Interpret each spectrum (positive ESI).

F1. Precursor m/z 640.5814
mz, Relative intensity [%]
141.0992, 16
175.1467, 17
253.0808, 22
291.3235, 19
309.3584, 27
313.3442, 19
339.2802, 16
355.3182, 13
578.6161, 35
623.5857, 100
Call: Ion formula probably C39H78NO5+. tR 60.6 min.

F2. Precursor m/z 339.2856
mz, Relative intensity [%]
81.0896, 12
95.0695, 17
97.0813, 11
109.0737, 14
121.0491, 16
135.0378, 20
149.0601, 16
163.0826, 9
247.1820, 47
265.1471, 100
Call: Ion formula C21H39O3+; adduct and structure open. This scan alone may not settle the call. Some main peaks are unassigned, so the spectrum may be mixed. tR 60.8 min.

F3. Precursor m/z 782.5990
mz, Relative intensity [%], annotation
95.0850, 4, 
121.1003, 4, C9H13+
146.9806, 3, 
184.0719, 100, C5H15NO4P+
358.3073, 8, C24H40NO+
389.3024, 12, C25H41O3+
390.3055, 19, 
391.3088, 16, 
393.2928, 4, 
641.5823, 30, C43H77O3+
Call: Ion formula probably C45H85NO7P+. Class: Glycerophospholipids. This scan alone may not settle the call. tR 60.4 min.

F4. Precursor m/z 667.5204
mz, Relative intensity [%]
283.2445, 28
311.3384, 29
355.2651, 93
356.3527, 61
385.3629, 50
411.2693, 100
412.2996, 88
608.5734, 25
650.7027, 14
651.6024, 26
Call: Ion formula probably C41H72NaO5+. This scan alone may not settle the call. tR 60.3 min.

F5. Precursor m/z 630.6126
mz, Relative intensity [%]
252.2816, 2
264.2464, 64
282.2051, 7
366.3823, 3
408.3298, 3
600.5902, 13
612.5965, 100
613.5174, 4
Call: Reads as inorganic or metal-containing ion. tR 60.6 min.

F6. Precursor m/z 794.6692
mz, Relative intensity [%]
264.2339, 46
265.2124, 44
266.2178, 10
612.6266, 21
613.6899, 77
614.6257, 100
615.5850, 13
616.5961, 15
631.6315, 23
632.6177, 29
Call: Ion formula probably C48H90NO7+. The selected precursor is its M+2 isotope peak. tR 60.7 min.

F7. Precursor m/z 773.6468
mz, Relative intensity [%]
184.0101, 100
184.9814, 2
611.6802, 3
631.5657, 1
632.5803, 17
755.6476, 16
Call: Ion formula probably C44H90N2O6P+. tR 60.3 min.

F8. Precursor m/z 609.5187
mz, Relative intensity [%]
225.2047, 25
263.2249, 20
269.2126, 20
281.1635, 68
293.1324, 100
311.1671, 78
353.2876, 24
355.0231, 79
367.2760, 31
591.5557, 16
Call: Ion formula C41H69O3+; adduct and structure open. Another ion of the same compound would help confirm this. Some main peaks are unassigned, so the spectrum may be mixed. tR 60.3 min.

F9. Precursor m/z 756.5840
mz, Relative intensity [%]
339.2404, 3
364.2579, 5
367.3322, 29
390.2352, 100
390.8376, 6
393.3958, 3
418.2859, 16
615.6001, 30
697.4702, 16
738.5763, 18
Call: Ion formula C43H83NO7P+; adduct and structure open. This scan alone may not settle the call. tR 60.5 min.

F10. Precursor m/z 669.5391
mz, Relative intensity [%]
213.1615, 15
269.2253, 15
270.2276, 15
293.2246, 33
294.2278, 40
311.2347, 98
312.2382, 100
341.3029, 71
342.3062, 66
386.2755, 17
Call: Ion formula C43H73O5+; adduct and structure open. Some main peaks are unassigned, so the spectrum may be mixed. tR 60.4 min.

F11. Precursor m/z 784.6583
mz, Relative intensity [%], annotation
184.0251, 9, 
586.5560, 1, 
604.6249, 14, 
622.6367, 4, 
641.7493, 2, 
642.6672, 5, 
643.5769, 41, 
725.4928, 10, 
766.6257, 100, C46H86O8+•
767.7363, 2, 
Call: Ion formula probably C46H90NO8+. This scan alone may not settle the call. tR 60.7 min.

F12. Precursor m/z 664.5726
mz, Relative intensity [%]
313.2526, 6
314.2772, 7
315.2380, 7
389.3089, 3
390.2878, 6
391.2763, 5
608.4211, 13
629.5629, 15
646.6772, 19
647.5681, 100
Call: Ion formula probably C41H76NO5+. The selected precursor is its M+2 isotope peak. tR 60.3 min.

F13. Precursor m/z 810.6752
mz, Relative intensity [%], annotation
183.9860, 10, 
627.6470, 3, 
630.6006, 15, C38H80NO5+
648.6643, 5, 
669.0027, 1, 
669.6194, 8, 
751.6183, 23, 
752.6005, 3, 
792.6392, 100, C48H88O8+•
793.8051, 1, 
Call: A weak lead: HexCer 42:1;O3, C48H93NO9, [M+H-H2O]+. tR 60.8 min.

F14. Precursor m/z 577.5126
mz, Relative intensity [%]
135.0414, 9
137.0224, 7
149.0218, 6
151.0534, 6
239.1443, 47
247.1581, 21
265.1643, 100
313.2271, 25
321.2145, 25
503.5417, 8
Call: Ion formula C37H69O4+; adduct and structure open. This scan alone may not settle the call. tR 60.4 min.

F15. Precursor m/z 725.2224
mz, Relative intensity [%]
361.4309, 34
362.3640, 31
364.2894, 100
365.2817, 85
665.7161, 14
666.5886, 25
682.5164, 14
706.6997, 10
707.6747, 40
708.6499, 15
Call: Ion formula probably C33H41O18+. Some main peaks are unassigned, so the spectrum may be mixed. tR 60.3 min.

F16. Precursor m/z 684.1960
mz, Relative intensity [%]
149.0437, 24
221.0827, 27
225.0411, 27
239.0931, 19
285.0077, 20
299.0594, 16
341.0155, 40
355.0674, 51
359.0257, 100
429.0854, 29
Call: Reads as siloxane background ion. tR 60.2 min.

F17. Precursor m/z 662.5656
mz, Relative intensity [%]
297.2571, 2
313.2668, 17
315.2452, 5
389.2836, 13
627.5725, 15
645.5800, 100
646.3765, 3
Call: Ion formula probably C41H76NO5+. Some main peaks are unassigned, so the spectrum may be mixed. tR 60.3 min.

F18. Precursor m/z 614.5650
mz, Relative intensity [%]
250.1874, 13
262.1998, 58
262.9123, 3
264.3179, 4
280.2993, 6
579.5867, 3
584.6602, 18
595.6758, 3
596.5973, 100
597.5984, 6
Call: Ion formula probably C37H76NO5+. This scan alone may not settle the call. Some main peaks are unassigned, so the spectrum may be mixed. tR 60.2 min.

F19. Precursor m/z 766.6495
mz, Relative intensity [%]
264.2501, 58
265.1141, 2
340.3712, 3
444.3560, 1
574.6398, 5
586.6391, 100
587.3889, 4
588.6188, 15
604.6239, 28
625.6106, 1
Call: Likely formula C46H89NO8 ([M+H-H2O]+, ion C46H88NO7+). This scan alone may not settle the call. tR 60.6 min.

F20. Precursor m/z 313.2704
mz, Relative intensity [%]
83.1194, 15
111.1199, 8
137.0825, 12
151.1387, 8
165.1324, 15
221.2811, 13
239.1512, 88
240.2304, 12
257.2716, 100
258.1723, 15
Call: Ion formula C19H37O3+; adduct and structure open. This scan alone may not settle the call. Some main peaks are unassigned, so the spectrum may be mixed. tR 60.4 min.

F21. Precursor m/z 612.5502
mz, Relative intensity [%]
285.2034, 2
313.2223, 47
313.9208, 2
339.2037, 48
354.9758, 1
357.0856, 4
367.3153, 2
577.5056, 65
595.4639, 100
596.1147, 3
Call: Ion formula probably C37H74NO5+. Some main peaks are unassigned, so the spectrum may be mixed. tR 60.4 min.

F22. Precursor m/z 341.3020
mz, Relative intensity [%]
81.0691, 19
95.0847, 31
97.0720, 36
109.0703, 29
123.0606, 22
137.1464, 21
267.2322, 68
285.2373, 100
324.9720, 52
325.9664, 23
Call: Ion formula probably C21H41O3+. Some main peaks are unassigned, so the spectrum may be mixed. tR 60.4 min.

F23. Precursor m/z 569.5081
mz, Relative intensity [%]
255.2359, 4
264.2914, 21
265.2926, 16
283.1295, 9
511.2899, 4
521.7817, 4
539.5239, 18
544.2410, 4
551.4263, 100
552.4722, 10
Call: Ion formula probably C35H69O5+. This scan alone may not settle the call. Some main peaks are unassigned, so the spectrum may be mixed. tR 60.2 min.

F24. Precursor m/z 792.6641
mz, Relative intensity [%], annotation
184.0720, 9, 
185.0755, 2, 
186.0762, 2, 
252.2669, 12, C17H34N+
264.2667, 100, C18H34N+
266.2824, 1, 
282.2771, 11, C18H36NO+
612.6029, 2, 
614.6187, 4, C42H80NO+
630.6142, 3, 
Call: Probably HexCer 42:2;O2, C48H91NO8, as [M+H-H2O]+. tR 60.6 min.

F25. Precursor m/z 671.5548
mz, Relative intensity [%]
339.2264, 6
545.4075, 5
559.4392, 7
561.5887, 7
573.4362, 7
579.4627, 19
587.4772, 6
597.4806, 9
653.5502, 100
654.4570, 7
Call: Ion formula probably C43H75O5+. tR 60.3 min.

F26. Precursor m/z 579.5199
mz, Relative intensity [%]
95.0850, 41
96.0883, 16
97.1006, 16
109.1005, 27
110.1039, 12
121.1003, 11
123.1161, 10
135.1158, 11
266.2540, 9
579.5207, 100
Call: Small ions: 135.1158 C10H15+, 123.1161 C9H15+, 121.1003 C9H13+, 109.1005 C8H13+, 97.1006 C7H13+, 95.0850 C7H11+. Formula: undetermined. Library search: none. tR 60.5 min.

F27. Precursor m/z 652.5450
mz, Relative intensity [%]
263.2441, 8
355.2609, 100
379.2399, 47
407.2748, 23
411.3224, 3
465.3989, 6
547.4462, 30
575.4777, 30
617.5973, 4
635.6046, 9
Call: Ion formula C39H74NO6+; adduct and structure open. This scan alone may not settle the call. tR 60.8 min.

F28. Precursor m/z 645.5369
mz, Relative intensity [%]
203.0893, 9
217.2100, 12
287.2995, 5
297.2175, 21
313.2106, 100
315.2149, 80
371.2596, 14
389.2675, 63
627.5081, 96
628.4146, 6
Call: Ion formula C41H73O5+; adduct and structure open. This scan alone may not settle the call. Some main peaks are unassigned, so the spectrum may be mixed. tR 60.4 min.

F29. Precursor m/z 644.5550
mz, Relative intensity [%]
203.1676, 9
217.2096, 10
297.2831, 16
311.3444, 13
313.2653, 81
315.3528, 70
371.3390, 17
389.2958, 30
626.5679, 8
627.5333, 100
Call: Ion formula probably C41H74NO4+. Some main peaks are unassigned, so the spectrum may be mixed. tR 60.4 min.

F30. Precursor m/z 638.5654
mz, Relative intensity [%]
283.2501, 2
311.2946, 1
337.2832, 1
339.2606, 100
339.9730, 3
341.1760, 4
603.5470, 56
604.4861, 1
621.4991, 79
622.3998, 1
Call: Reads as inorganic or metal-containing ion. tR 60.8 min.

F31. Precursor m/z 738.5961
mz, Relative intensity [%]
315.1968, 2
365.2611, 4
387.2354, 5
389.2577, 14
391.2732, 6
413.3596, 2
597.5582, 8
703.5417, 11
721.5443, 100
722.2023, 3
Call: Ion formula C47H80NO5+; adduct and structure open. This scan alone may not settle the call. Some main peaks are unassigned, so the spectrum may be mixed. tR 60.2 min.

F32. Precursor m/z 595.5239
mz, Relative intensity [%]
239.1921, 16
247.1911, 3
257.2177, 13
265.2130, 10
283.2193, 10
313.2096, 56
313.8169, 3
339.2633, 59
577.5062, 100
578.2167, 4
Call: Ion formula C37H71O5+; adduct and structure open. This scan alone may not settle the call. Some main peaks are unassigned, so the spectrum may be mixed. tR 60.5 min.

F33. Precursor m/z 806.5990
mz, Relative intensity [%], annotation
184.0124, 9, 
294.3358, 4, 
361.2146, 6, C25H29O2+
390.2723, 3, 
392.2322, 100, C22H35NO3P+
415.2787, 44, C19H44O7P+
420.2815, 8, 
446.3247, 37, C27H44NO4+
665.5945, 23, C42H82O3P+
788.5990, 21, 
Call: Ion formula probably C47H85NO7P+. This scan alone may not settle the call. tR 60.9 min.

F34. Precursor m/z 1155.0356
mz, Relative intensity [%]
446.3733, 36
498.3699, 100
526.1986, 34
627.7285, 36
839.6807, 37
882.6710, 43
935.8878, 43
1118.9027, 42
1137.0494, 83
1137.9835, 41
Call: Ion formula probably C70H140NO10+. Another ion of the same compound would help confirm this. Some main peaks are unassigned, so the spectrum may be mixed. tR 60.3 min.

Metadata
Sample origin: Mus musculus
Sample: strain: C57BL/6J; method: LC-MS/MS lipidomics, HSS T3 column, Velos Orbitrap, positive mode; material: lung
Study: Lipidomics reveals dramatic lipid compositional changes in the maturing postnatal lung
Tags: lipidomics, metabolomics, lung, development, proteomics
